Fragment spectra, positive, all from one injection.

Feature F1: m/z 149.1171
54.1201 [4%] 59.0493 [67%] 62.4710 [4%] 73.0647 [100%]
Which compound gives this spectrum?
Ion C7H17O3+, likely [M+H]+ of C7H16O3; structure open. Likely class: Organooxygen compounds. (p = 0.98). RT = 793 s.
Ranked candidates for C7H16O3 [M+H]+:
- 1-(1-methoxypropan-2-yloxy)propan-2-ol, COCC(C)OCC(C)O (21%)
- 2-(2-methoxypropoxy)propan-1-ol, COC(C)COC(C)CO (3%)
- none of these (76%)

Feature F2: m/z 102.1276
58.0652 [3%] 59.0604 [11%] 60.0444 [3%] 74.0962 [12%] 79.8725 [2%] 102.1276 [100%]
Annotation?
Ion C6H16N+, likely [M+H]+ of C6H15N; structure open. RT = 795 s

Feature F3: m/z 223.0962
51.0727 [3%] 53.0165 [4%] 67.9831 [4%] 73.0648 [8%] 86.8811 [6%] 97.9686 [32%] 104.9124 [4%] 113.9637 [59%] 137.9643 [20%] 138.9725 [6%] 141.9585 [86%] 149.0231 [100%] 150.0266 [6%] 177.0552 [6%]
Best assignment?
Tentatively Diethyl phthalate, CCOC(=O)c1ccccc1C(=O)OCC (C12H14O4, [M+H]+). Much of the strong signal is not assigned to this ion. RT = 796 s

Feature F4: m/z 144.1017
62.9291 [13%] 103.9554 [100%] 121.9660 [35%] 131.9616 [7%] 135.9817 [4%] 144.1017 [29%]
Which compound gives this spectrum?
Tentative composition C7H14NO2+. Much of the strong signal is not assigned to this ion. RT = 798 s

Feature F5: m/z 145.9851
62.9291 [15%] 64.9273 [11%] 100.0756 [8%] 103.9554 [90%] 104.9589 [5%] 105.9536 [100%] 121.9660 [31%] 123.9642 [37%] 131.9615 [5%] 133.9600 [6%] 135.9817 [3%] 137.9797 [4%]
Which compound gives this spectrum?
Likely inorganic or metal-containing ion. (p = 0.80). RT = 799 s

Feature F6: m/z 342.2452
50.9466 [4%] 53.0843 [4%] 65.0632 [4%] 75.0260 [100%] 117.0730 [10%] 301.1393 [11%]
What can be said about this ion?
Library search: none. Ranked ion formulas (unconfirmed): C19H36NO2S+ (score 0.39, explains 59%). RT = 801 s

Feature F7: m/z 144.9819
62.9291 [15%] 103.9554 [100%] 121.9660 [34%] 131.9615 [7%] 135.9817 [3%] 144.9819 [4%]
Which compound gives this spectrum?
Likely inorganic or metal-containing ion. (p = 0.80). RT = 807 s

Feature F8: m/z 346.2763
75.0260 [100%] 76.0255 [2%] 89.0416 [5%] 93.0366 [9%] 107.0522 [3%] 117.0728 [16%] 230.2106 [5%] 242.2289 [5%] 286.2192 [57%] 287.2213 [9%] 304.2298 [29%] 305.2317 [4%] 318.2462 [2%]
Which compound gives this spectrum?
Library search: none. Ranked ion formulas (unconfirmed): C19H40NO2S+ (score 0.11, explains 81%). Losses from the precursor: C3H6 to 304.2298. RT = 808 s

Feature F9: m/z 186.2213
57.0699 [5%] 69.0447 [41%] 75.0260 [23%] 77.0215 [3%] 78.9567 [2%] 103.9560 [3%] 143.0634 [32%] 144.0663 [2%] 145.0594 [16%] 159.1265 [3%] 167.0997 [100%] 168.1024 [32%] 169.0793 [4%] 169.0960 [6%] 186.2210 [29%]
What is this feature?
Tentative composition C12H28N+. A better scan would help confirm this. Much of the strong signal is not assigned to this ion. RT = 812 s

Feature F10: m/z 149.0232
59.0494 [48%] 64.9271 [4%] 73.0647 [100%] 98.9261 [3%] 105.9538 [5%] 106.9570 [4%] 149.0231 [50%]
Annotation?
Ion formula C8H5O3+; adduct and structure open. A better scan would help confirm this. Much of the strong signal is not assigned to this ion. RT = 820 s

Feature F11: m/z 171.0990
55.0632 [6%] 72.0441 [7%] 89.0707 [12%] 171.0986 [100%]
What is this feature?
Ion formula C7H16NaO3+; adduct and structure open. This ion alone may not settle the call. RT = 822 s

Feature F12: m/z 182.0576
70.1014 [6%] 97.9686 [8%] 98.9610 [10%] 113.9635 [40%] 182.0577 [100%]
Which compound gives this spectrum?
Tentative composition C7H13KNO2+. This ion alone may not settle the call. RT = 822 s

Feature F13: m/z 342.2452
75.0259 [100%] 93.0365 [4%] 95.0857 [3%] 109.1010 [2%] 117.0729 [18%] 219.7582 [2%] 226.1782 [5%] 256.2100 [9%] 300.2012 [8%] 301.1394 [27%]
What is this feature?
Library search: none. Ranked ion formulas (unconfirmed): C19H36NO2S+ (score 0.56, explains 61%). The first would be C19H35NO2S as [M+H]+. RT = 823 s

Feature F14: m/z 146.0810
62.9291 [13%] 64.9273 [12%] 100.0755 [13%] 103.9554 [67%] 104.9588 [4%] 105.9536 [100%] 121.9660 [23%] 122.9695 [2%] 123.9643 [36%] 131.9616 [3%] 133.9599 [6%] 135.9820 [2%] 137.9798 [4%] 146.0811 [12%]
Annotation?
Tentative composition C6H12NO3+. Much of the strong signal is not assigned to this ion. RT = 823 s

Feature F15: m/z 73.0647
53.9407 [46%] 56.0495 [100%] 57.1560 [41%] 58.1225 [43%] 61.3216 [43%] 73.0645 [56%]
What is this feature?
Tentative composition C4H9O+. Possibly formed in the source. Much of the strong signal is not assigned to this ion. RT = 826 s

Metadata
Listed for the study as a whole: Aspergillaceae sp., Meruliaceae sp.
MS platform: Q Exactive Plus
Preparation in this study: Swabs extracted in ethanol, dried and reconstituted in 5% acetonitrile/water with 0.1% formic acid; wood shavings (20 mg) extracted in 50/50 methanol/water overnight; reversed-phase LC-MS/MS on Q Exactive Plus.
Extract: 50/50 methanol/water
Material: unwetted wood shavings
Project: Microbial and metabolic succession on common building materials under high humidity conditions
